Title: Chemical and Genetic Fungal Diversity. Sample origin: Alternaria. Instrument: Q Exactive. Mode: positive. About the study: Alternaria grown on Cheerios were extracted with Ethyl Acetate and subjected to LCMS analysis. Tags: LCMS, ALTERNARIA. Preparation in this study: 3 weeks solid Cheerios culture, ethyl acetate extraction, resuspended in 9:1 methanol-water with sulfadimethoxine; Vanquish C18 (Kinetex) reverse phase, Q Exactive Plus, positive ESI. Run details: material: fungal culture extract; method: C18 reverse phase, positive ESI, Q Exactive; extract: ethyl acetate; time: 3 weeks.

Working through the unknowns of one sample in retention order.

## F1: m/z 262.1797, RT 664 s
Main peaks, > 20 %: m/z 262.1795 [C16H24NO2+ precursor]
Other peaks, ≤ 20 %: m/z 69.0699 [C5H9+]	69.9614	105.0692 [C8H9+]	124.0389 [C6H6NO2+]	138.0543 [C7H8NO2+]	152.0710 [C8H10NO2+]	152.1691	166.0856 [C9H12NO2+ loss of C7H12]	192.1014 [C11H14NO2+ loss of C5H10]
-> Ion C16H24NO2+, likely [M+H]+ of C16H23NO2; structure open.
Chance of each structure for C16H23NO2 [M+H]+: C=CC1(C)CC(C)CC(C)C1c1c(O)cc[nH]c1=O 16% | deoxy-PF1140, CC1CC(C)C2c3c(ccnc3O)OC(C)C2(C)C1 16% | Hypocrellutin B, CC1CC(C)C2c3c(cc[nH]c3=O)OC(C)(C1)C2C 5% | CC=C(C)CC(C)CC(C)=Cc1c(O)cc[nH]c1=O 5% | something else 58%

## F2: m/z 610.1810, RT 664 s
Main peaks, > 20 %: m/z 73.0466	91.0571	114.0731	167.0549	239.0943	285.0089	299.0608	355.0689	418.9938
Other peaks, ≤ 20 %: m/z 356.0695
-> Likely siloxane background ion.

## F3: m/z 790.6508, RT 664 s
Main peaks, > 20 %: m/z 67.0542 [C5H7+]	69.0698 [C5H9+]	81.0697 [C6H9+]	83.0853 [C6H11+]	95.0853 [C7H11+]	109.1009 [C8H13+]	173.1169 [C9H17O3+]	491.3715 [C30H51O5+]	493.3877 [C30H53O5+]	601.5169 [C39H69O4+]
-> Ion C48H88NO7+, likely [M+NH4]+ of C48H84O7; structure open. Class: Glycerolipids.

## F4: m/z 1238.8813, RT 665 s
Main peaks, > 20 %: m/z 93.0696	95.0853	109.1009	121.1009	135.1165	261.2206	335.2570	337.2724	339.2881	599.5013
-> By mass alone: 135.1165 C10H15+, 121.1009 C9H13+, 109.1009 C8H13+, 95.0853 C7H11+, 93.0696 C7H9+.

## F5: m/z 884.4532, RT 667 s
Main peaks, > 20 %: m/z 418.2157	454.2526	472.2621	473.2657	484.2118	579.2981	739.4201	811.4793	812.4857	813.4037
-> Unassigned.

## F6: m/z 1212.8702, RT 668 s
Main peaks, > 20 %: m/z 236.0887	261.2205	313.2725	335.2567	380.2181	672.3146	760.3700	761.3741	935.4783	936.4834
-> Best ion formula, uncertain: C64H126NO17S+. This scan alone may not settle the call.

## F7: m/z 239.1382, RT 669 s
Main peaks, > 20 %: m/z 198.1119 [C10H16NO3+ loss of C2H3N]
Other peaks, ≤ 20 %: m/z 125.0230 [C6H5O3+]	137.0594 [C8H9O2+]	139.0386 [C7H7O3+]	142.0495 [C6H8NO3+ loss of C6H11N]	153.0905 [C9H13O2+ loss of C3H6N2O]	180.1013 [C10H14NO2+ loss of C2H5NO]	181.0853 [C10H13O3+ loss of C2H6N2]	197.0804	199.1150
-> Best ion formula, uncertain: C12H19N2O3+.

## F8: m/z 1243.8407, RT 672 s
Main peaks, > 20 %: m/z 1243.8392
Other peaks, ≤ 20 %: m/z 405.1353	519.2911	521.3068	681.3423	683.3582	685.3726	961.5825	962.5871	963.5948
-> No confident match or formula.

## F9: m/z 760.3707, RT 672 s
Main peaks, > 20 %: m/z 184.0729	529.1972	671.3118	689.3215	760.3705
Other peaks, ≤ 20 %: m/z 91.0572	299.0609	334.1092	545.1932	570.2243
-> Unassigned.

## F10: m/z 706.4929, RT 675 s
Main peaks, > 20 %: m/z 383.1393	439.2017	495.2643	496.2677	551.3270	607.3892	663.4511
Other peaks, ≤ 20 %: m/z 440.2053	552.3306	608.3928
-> Candidate ion formulas, none certain: C44H69NO4P+ (score 0.11, explains 71%).

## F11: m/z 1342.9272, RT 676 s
Main peaks, > 20 %: m/z 439.2014 [C26H32O4P+]	495.2639	551.3267	607.3886	663.4506
Other peaks, ≤ 20 %: m/z 383.1391 [C22H24O4P+]	440.2050	496.2673	552.3301	664.4542
-> Likely Tris(2,4-di-tert-butylphenyl)phosphate, CC(C)(C)c1ccc(OP(=O)(Oc2ccc(C(C)(C)C)cc2C(C)(C)C)Oc2ccc(C(C)(C)C)cc2C(C)(C)C)c(C(C)(C)C)c1 (C42H63O4P, [2M+NH4]+). Class: Organic phosphoric acids and derivatives. This ion alone may not settle the call.

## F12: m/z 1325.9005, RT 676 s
Main peaks, > 20 %: m/z 383.1390 [C22H24O4P+]	439.2013	495.2639	551.3265	607.3885	663.4504
Other peaks, ≤ 20 %: m/z 327.0762 [C18H16O4P+]	496.2672	608.3920	664.4539
-> Likely Tris(2,4-di-tert-butylphenyl)phosphate, CC(C)(C)c1ccc(OP(=O)(Oc2ccc(C(C)(C)C)cc2C(C)(C)C)Oc2ccc(C(C)(C)C)cc2C(C)(C)C)c(C(C)(C)C)c1 (C42H63O4P, [2M+H]+). Class: Organic phosphoric acids and derivatives. This ion alone may not settle the call.

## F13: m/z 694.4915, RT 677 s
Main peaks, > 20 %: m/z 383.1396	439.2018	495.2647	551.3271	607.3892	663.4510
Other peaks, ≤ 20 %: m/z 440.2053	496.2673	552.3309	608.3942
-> Neutral losses: CH5N to 663.4510.

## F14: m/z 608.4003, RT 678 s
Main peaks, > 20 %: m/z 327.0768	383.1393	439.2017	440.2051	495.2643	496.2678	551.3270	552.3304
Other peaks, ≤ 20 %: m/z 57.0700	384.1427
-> Ion formula C31H54N5O7+; adduct and structure open. This scan alone may not settle the call. Some main peaks are unassigned, so the spectrum may be mixed.

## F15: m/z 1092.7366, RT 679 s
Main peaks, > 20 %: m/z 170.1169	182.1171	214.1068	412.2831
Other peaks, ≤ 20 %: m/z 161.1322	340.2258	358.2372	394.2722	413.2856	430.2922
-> By mass alone: 170.1169 C9H16NO2+, 161.1322 C12H17+.

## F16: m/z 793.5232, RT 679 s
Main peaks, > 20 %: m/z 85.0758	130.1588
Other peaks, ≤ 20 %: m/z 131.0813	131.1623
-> By mass alone: 131.0813 C5H11N2O2+, 130.1588 C8H20N+, 85.0758 C4H9N2+.

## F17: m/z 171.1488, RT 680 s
Main peaks, > 20 %: m/z 72.0443 [C3H6NO+ loss of C6H13N]	89.0707 [C3H9N2O+ loss of C6H10]	171.1486 [C9H19N2O+ precursor]
Other peaks, ≤ 20 %: m/z 55.0545 [C4H7+]	83.0853 [C6H11+ loss of C3H8N2O]	84.0441	90.0740	100.1119 [C6H14N+ loss of C3H5NO]	125.0594	130.0495
-> Ion C9H19N2O+, likely [M+H]+ of C9H18N2O; structure open.
Chance of each structure for C9H18N2O [M+H]+: 3-Cyclohexyl-1,1-dimethylurea, CN(C)C(=O)NC1CCCCC1 27% | something else 73%

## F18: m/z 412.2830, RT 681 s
Main peaks, > 20 %: m/z 182.1171 [C10H16NO2+]	214.1067	394.2726 [C26H36NO2+ loss of H2O]	412.2831 [C26H38NO3+ precursor]
Other peaks, ≤ 20 %: m/z 170.1170 [C9H16NO2+]	196.0961 [C10H14NO3+]	213.1631 [C16H21+]	225.1633 [C17H21+]	231.1736 [C16H23O+]	384.2889 [C25H38NO2+ loss of CO]
-> Ion formula C26H38NO3+; adduct and structure open. Class: Prenol lipids.

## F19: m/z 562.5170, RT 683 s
Main peaks, > 20 %: m/z 62.0601 [C2H8NO+]	306.2782 [C20H36NO+]
Other peaks, ≤ 20 %: m/z 282.2782 [C18H36NO+]	307.2837	324.2885 [C20H38NO2+]
-> Ion C36H68NO3+, likely [M+H]+ of C36H67NO3; structure open. Class: Fatty Acyls.
Chance of each structure for C36H67NO3 [M+H]+: CCCCCC=CCC=CCCCCCCCC(=O)NCCOC(=O)CCCCCCCCCCCCCCC (in silico) 15% | N-hexadecanoyl-N-(2-hydroxyethyl)octadeca-9,12-dienamide, CCCCCC=CCC=CCCCCCCCC(=O)N(CCO)C(=O)CCCCCCCCCCCCCCC 7% | 2-(hexadecanoylamino)ethyl (9Z,12Z)-octadeca-9,12-dienoate, CCCCCC=CCC=CCCCCCCCC(=O)OCCNC(=O)CCCCCCCCCCCCCCC 6% | something else 72%

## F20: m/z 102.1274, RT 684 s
Main peaks, > 20 %: m/z 102.1275 [C6H16N+ precursor]
Other peaks, ≤ 20 %: m/z 56.0496	57.0700 [C4H9+ loss of C2H7N]	58.0652 [C3H8N+ loss of C3H8]	59.0605	60.0445	72.0806 [C4H10N+ loss of C2H6]	74.0962 [C4H12N+ loss of C2H4]	84.0806	85.0281
-> Tentatively Triethylamine, CCN(CC)CC (C6H15N, [M+H]+).
Chance of each structure for C6H15N [M+H]+: Triethylamine, CCN(CC)CC 61% | N,N-dimethylbutylamine, CCCCN(C)C 4% | hexylamine, CCCCCCN 3% | something else 32%

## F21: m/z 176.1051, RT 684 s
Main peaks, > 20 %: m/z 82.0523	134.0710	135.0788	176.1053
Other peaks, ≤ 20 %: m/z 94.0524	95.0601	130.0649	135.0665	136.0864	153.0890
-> By mass alone: 136.0864 C7H10N3+, 135.0665 C6H7N4+, 134.0710 C7H8N3+, 130.0649 C9H8N+.

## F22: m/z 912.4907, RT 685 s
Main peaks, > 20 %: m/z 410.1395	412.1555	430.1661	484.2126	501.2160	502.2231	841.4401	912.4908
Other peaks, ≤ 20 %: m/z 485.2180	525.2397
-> Not annotated.

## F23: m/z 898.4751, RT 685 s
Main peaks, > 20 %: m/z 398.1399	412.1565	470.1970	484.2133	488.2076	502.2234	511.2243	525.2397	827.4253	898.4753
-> Unknown.

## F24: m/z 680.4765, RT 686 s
Main peaks, > 20 %: m/z 383.1392 [C22H24O4P+]	439.2017 [C26H32O4P+]	495.2644 [C30H40O4P+]	551.3270 [C34H48O4P+]	607.3892 [C38H56O4P+ loss of C4H11N]	663.4514 [C42H64O4P+ loss of NH3]
Other peaks, ≤ 20 %: m/z 496.2678	552.3302	608.3922	664.4551
-> Likely Tris(2,4-di-tert-butylphenyl)phosphate, CC(C)(C)c1ccc(OP(=O)(Oc2ccc(C(C)(C)C)cc2C(C)(C)C)Oc2ccc(C(C)(C)C)cc2C(C)(C)C)c(C(C)(C)C)c1 (C42H63O4P, [M+NH4]+). Class: Organic phosphoric acids and derivatives.
Chance of each structure for C42H63O4P [M+NH4]+: Tris(2,4-di-tert-butylphenyl)phosphate, CC(C)(C)c1ccc(OP(=O)(Oc2ccc(C(C)(C)C)cc2C(C)(C)C)Oc2ccc(C(C)(C)C)cc2C(C)(C)C)c(C(C)(C)C)c1 86% | something else 14%

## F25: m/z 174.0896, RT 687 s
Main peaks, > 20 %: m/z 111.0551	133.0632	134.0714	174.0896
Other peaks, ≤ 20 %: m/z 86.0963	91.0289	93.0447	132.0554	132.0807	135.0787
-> By mass alone: 134.0714 C7H8N3+, 132.0807 C9H10N+, 132.0554 C7H6N3+, 86.0963 C5H12N+.

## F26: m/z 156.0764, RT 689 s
Main peaks, > 20 %: m/z 58.0653 [C3H8N+ loss of C3H2N2O2]	69.0446 [C3H5N2+ loss of C3H5NO2]	97.0759 [C5H9N2+ loss of CHNO2]	98.0472	98.0965	110.0712 [C5H8N3+ loss of CH2O2]	114.0911	114.1023	138.1025	139.0739 [C6H9N3O+•]
-> Tentatively histidine, NC(Cc1c[nH]cn1)C(=O)O (C6H9N3O2, [M+H]+).
Chance of each structure for C6H9N3O2 [M+H]+: histidine, NC(Cc1c[nH]cn1)C(=O)O 58% | something else 42%

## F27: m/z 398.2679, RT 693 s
Main peaks, > 20 %: m/z 95.0854 [C7H11+]	147.1160 [C11H15+]	161.1320 [C12H17+]	168.1015 [C9H14NO2+]	200.0912	214.1072	380.2581 [C25H34NO2+ loss of H2O]	398.2691 [C25H36NO3+ precursor]
Other peaks, ≤ 20 %: m/z 81.0697 [C6H9+]	135.1164 [C10H15+]
-> Best ion formula, uncertain: C25H36NO3+.
Chance of each structure: CC1CC(C)C2C(C=CC(C3(C)OC3C)C2C(=O)C2=C(O)C(C(C)C)N(C)C2=O)C1 as [M+H-H2O]+ 14% | CC=C(C)C1C(C)=CC2C=CCC(C)C2C1C(O)=C1C(=O)C(C(C)C)N(C)C1=O as [M+H]+ (in silico) 4% | something else 82%

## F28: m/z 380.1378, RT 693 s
Main peaks, > 20 %: m/z 91.0540 [C7H7+ benzyl/tropylium]	132.0805 [C9H10N+]	380.1382 [C24H18N3O2+ precursor]
Other peaks, ≤ 20 %: m/z 69.0698	70.9840	70.9874	107.0854	133.0844	168.1018	323.1164 [C22H15N2O+ loss of C2H3NO]
-> Likely Benzomalvin B, CN1C(=O)c2ccccc2-n2c(nc3ccccc3c2=O)C1=Cc1ccccc1 (C24H17N3O2, [M+H]+). Class: Pyrimidodiazepines.
Chance of each structure for C24H17N3O2 [M+H]+: Benzomalvin B, CN1C(=O)c2ccccc2-n2c(nc3ccccc3c2=O)C1=Cc1ccccc1 72% | something else 28%

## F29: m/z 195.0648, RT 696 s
Main peaks, > 20 %: m/z 81.0697 [C6H9+]	109.0645 [C7H9O+ loss of C3H2O3]	137.0594 [C8H9O2+ loss of C2H2O2]
Other peaks, ≤ 20 %: m/z 105.0696 [C8H9+ loss of C2H2O4]	125.0230 [C6H5O3+ loss of C4H6O]	133.0645 [C9H9O+ loss of CH2O3]	142.0495	151.0750 [C9H11O2+ loss of CO2]	153.0906	181.0855
-> Ion C10H11O4+, likely [M+H]+ of C10H10O4; structure open.

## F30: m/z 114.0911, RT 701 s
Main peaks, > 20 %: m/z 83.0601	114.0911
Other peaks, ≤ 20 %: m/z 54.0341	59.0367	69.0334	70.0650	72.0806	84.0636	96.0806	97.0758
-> Ion C6H12NO+, likely [M+H]+ of C6H11NO; structure open.

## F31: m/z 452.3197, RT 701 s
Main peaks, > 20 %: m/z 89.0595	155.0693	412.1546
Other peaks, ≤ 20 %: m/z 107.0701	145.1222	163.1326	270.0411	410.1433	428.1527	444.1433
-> Ion formula C22H46NO8+; adduct and structure open. Some main peaks are unassigned, so the spectrum may be mixed.

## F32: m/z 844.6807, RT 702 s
Main peaks, > 20 %: m/z 60.0445 [C2H6NO+]	262.2523 [C18H32N+]	280.2626 [C18H34NO+]	298.2743 [C18H36NO2+]	646.6111 [C42H80NO3+]	664.6207 [C42H82NO4+]	665.6244	682.6330 [C42H84NO5+]
Other peaks, ≤ 20 %: m/z 69.9483	81.0701 [C6H9+]
-> Tentatively the lipid HexCer 42:1;O4 (C48H93NO10, [M+H]+).

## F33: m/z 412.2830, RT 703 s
Main peaks, > 20 %: m/z 182.1171 [C10H16NO2+]	214.1068	412.2831 [C26H38NO3+ precursor]
Other peaks, ≤ 20 %: m/z 143.0853 [C11H11+]	170.1170 [C9H16NO2+]	196.0961 [C10H14NO3+]	196.1331 [C11H18NO2+]	213.1631 [C16H21+]	225.1631 [C17H21+]	394.2731 [C26H36NO2+ loss of H2O]
-> Ion formula C26H38NO3+; adduct and structure open.

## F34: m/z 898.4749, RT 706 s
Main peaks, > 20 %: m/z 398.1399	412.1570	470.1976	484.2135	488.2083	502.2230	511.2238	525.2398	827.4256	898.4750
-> No annotation.
